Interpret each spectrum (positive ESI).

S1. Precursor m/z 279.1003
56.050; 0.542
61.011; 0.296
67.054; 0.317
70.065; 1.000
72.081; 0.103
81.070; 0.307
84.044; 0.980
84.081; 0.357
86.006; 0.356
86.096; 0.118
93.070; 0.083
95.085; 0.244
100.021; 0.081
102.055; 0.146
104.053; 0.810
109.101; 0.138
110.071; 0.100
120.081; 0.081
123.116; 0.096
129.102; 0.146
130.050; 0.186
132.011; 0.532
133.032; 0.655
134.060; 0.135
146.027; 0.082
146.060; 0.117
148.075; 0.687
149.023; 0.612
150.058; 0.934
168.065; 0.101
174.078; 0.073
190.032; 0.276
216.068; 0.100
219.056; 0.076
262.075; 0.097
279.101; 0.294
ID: Likely gamma-Glutamylmethionine, CSCCC(NC(=O)CCC(N)C(=O)O)C(=O)O (C10H18N2O5S, [M+H]+). Retention time: 49 s.
Peak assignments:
  279.101 C10H19N2O5S+ precursor
  216.068 C9H14NO3S+ loss of CH5NO2
  190.032 C10H8NOS+ loss of H11NO4
  168.065 C8H10NO3+ loss of C2H9NO2S
  150.058 C5H12NO2S+ from *NC(CCSC)C(=O)O
  149.023 C8H5O3+ loss of C2H14N2O2S
  148.075 C9H10NO+ loss of CH9NO4S
  146.060 C9H8NO+ loss of CH11NO4S
  146.027 C5H8NO2S+ loss of C5H11NO3
  134.060 C8H8NO+ loss of C2H11NO4S
  133.032 C5H9O2S+ from *C(CCSC)C(=O)O
  132.011 C4H6NO2S+ loss of C6H13NO3
  130.050 C5H8NO3+ from *C(=O)CCC(N)C(=O)O
  129.102 C6H13N2O+ loss of C4H6O4S
  123.116 C9H15+ loss of CH4N2O5S
  120.081 C8H10N+ loss of C2H9NO5S
  109.101 C8H13+ loss of C2H6N2O5S
  104.053 C4H10NS+ loss of C6H9NO5
  102.055 C4H8NO2+ from *CCC(N)C(=O)O
  100.021 C4H6NS+ loss of C6H13NO5
  95.085 C7H11+ loss of C3H8N2O5S
  93.070 C7H9+ loss of C3H10N2O5S
  86.096 C5H12N+ loss of C5H7NO5S
  86.006 C3H4NS+ loss of C7H15NO5
  84.081 C5H10N+ loss of C5H9NO5S
  84.044 C4H6NO+ loss of C6H13NO4S
  81.070 C6H9+ loss of C4H10N2O5S
  72.081 C4H10N+
  70.065 C4H8N+
  67.054 C5H7+
  61.011 C2H5S+
  56.050 C3H6N+
Ranked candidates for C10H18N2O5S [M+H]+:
  gamma-Glutamylmethionine, CSCCC(NC(=O)CCC(N)C(=O)O)C(=O)O, p=71%
  not listed, p=29%

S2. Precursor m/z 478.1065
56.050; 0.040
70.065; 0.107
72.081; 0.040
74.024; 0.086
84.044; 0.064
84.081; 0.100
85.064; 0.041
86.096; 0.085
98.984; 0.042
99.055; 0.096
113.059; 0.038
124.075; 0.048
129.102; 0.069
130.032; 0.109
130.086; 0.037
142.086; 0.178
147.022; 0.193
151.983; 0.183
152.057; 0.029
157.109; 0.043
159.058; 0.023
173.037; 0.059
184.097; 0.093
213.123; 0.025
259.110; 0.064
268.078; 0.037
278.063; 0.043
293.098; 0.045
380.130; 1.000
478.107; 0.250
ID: Neutral losses: H3PO4 to 380.130. By mass alone: 142.086 C7H12NO2+, 129.102 C6H13N2O+, 99.055 C4H7N2O+, 86.096 C5H12N+, 84.081 C5H10N+, 84.044 C4H6NO+, 74.024 C2H4NO2+, 70.065 C4H8N+. Retention time: 50 s.

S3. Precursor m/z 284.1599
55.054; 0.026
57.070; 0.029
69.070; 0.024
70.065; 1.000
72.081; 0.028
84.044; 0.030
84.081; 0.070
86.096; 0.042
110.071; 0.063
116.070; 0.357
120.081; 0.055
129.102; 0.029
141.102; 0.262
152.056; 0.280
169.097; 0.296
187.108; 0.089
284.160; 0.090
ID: Tentatively Pro-Ala-Pro, CC(NC(=O)C1CCCN1)C(=O)N1CCCC1C(=O)O or a related isomer (C13H21N3O4, [M+H]+). Retention time: 57 s.
Peak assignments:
  284.160 C13H22N3O4+ precursor
  187.108 C8H15N2O3+ loss of C5H7NO
  169.097 C8H13N2O2+ loss of C5H9NO2
  141.102 C7H13N2O+ loss of C6H9NO3
  120.081 C8H10N+ loss of C5H12N2O4
  116.070 C5H10NO2+ loss of C8H12N2O2
  110.071 C5H8N3+ loss of C8H14O4
  86.096 C5H12N+ loss of C8H10N2O4
  84.081 C5H10N+
  70.065 C4H8N+
Ranked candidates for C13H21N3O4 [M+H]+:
  Pro-Ala-Pro, CC(NC(=O)C1CCCN1)C(=O)N1CCCC1C(=O)O, p=56%
  Ala-Pro-Pro, CC(N)C(=O)N1CCCC1C(=O)N1CCCC1C(=O)O, p=4%
  not listed, p=40%

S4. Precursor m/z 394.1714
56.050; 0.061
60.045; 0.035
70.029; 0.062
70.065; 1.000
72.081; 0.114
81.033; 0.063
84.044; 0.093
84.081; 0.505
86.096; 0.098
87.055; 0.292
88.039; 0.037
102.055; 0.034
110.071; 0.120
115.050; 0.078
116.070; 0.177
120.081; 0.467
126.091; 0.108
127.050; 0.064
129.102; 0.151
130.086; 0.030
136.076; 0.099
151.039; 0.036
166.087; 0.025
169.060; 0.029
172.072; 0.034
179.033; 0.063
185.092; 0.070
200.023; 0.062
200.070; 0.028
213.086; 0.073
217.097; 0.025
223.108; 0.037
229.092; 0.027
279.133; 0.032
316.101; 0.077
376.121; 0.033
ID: Likely formula C17H23N5O6 ([M+H]+, ion C17H24N5O6+). Class: Polypeptides. Retention time: 89 s.
Peak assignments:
  213.086 C9H13N2O4+ loss of C8H11N3O2
  185.092 C8H13N2O3+
  179.033 C9H7O4+
  136.076 C8H10NO+
  129.102 C6H13N2O+
  127.050 C5H7N2O2+
  126.091 C7H12NO+
  120.081 C8H10N+
  116.070 C5H10NO2+
  115.050 C4H7N2O2+
  110.071 C5H8N3+
  87.055 C3H7N2O+
  86.096 C5H12N+
  84.081 C5H10N+
  84.044 C4H6NO+
  81.033 C5H5O+
  72.081 C4H10N+
  70.065 C4H8N+
  70.029 C3H4NO+
  56.050 C3H6N+
Ranked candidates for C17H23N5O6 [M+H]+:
  Asn-Asn-Phe, NC(=O)CC(N)C(=O)NC(CC(N)=O)C(=O)NC(Cc1ccccc1)C(=O)O, p=9%
  NCC(=O)NCC(=O)NC(CC(N)=O)C(=O)NC(Cc1ccccc1)C(=O)O (in silico), p=8%
  not listed, p=83%

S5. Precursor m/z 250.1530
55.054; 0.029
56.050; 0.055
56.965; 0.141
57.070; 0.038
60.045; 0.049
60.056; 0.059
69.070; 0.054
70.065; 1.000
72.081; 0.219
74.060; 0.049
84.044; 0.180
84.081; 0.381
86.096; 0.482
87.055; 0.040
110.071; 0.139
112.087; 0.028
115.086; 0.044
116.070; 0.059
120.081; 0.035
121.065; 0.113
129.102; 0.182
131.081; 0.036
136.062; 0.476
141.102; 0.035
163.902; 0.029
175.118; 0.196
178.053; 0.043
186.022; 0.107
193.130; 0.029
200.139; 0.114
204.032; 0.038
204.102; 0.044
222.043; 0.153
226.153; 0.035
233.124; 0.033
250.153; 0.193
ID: By mass alone: 129.102 C6H13N2O+, 121.065 C8H9O+, 116.070 C5H10NO2+, 110.071 C5H8N3+, 86.096 C5H12N+, 84.081 C5H10N+, 84.044 C4H6NO+, 72.081 C4H10N+, 70.065 C4H8N+, 69.070 C5H9+, 56.050 C3H6N+. Retention time: 98 s.

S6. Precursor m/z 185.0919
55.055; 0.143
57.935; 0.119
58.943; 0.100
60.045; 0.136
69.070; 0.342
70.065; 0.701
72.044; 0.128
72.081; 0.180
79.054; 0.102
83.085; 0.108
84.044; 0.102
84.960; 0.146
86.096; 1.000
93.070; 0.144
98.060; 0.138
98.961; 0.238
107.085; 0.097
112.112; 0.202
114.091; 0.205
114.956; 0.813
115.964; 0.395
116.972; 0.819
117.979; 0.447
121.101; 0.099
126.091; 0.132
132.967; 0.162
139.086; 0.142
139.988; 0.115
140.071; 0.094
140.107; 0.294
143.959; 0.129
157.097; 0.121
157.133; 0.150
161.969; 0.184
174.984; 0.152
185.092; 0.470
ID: Composition C8H13N2O3+; not identified further. Retention time: 104 s.

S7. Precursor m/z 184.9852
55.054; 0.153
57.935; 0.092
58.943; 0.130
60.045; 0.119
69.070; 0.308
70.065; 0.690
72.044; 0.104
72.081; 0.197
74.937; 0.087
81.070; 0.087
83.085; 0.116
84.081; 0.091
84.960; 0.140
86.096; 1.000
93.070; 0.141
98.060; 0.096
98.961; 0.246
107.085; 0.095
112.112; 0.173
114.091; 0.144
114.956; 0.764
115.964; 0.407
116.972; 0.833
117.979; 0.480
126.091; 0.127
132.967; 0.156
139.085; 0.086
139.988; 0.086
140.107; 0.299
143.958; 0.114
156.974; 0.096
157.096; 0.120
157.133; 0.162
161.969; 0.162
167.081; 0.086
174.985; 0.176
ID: Likely inorganic or metal-containing ion. This scan alone may not settle the call. Retention time: 111 s.

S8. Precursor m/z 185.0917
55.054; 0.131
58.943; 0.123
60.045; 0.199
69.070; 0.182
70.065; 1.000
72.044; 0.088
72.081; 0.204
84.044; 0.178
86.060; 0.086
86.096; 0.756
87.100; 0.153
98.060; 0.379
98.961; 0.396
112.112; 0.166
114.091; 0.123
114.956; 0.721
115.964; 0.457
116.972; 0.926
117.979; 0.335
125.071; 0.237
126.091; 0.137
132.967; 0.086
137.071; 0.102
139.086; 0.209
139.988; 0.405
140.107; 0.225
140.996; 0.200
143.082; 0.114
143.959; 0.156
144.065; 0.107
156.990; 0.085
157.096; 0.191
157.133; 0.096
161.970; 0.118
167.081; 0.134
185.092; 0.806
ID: Composition C8H13N2O3+; not identified further. Retention time: 206 s.

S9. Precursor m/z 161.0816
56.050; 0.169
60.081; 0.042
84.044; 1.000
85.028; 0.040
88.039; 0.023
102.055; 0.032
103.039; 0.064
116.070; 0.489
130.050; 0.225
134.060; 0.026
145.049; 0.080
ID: Composition C8H9N4+; not identified further. This scan alone may not settle the call. Retention time: 222 s.

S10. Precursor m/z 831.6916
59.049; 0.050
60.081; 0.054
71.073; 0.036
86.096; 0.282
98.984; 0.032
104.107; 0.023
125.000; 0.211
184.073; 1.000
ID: Ion formula probably C47H96N2O7P+. Another ion of the same compound would help confirm this. Retention time: 239 s.
Peak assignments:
  184.073 C5H15NO4P+
  125.000 C2H6O4P+
  86.096 C5H12N+
  60.081 C3H10N+
  59.049 C3H7O+

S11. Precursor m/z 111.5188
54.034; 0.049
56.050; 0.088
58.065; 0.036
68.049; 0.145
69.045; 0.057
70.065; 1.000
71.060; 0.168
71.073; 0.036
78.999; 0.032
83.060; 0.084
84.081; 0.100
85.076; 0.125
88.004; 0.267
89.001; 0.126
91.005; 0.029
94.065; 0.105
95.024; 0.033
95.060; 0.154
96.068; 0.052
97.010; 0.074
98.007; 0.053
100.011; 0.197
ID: Not annotated. Retention time: 306 s.

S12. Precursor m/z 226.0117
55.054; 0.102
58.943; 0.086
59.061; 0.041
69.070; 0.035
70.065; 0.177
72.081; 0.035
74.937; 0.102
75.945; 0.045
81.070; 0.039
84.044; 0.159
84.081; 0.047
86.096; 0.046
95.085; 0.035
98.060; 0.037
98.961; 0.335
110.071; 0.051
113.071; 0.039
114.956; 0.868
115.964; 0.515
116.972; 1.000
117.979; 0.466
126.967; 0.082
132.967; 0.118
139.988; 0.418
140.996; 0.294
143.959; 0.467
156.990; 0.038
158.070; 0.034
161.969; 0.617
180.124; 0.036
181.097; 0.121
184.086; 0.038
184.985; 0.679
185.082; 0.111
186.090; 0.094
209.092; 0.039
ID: Likely inorganic or metal-containing ion. Retention time: 318 s.

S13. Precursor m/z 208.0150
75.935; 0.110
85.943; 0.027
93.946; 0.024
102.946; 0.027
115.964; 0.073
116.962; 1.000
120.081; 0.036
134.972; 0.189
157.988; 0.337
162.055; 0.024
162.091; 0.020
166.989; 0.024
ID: Likely inorganic or metal-containing ion. Retention time: 340 s.

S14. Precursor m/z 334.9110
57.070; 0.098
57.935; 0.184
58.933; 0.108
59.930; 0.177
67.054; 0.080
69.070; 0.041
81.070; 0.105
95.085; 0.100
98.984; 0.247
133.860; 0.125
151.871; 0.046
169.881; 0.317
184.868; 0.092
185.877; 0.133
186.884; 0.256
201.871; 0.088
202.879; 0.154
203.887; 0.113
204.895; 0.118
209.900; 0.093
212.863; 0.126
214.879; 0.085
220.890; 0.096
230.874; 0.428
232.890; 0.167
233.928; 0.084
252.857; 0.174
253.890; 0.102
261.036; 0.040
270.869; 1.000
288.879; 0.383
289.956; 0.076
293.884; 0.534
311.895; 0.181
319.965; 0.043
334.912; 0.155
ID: Likely inorganic or metal-containing ion. Retention time: 342 s.

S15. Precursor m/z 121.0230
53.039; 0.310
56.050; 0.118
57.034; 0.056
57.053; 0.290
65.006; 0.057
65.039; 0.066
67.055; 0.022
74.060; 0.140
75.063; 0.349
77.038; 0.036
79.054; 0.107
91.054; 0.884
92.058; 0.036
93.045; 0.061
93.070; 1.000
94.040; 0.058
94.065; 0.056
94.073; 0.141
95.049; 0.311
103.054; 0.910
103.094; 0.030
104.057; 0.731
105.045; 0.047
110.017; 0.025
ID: No confident match or formula. Retention time: 343 s.

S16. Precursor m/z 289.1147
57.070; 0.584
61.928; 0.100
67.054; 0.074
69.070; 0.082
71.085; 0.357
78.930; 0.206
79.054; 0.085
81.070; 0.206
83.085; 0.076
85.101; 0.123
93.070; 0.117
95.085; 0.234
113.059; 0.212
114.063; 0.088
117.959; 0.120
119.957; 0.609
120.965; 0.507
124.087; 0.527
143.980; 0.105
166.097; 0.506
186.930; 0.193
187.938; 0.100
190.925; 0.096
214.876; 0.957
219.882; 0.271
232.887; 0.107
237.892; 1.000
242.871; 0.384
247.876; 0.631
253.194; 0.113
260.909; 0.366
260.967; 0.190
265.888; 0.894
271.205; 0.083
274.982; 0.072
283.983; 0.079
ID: By mass alone: 124.087 C6H10N3+, 113.059 C6H9O2+, 95.085 C7H11+, 93.070 C7H9+, 85.101 C6H13+, 83.085 C6H11+, 81.070 C6H9+, 79.054 C6H7+, 71.085 C5H11+, 69.070 C5H9+, 67.054 C5H7+, 57.070 C4H9+. Retention time: 346 s.

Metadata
Organism or sample type: Mus musculus
Instrument: Q Exactive
Sample: distance from anus: 25 cm; time: 12 days post infection; setting: jejunum; material: small intestine tissue; method: C8 reverse phase, positive mode, Q Exactive ddMS2; treatment: Trypanosoma cruzi infection; health: Chagas disease
Dataset: Mice GIMap Small-Intestine Positive
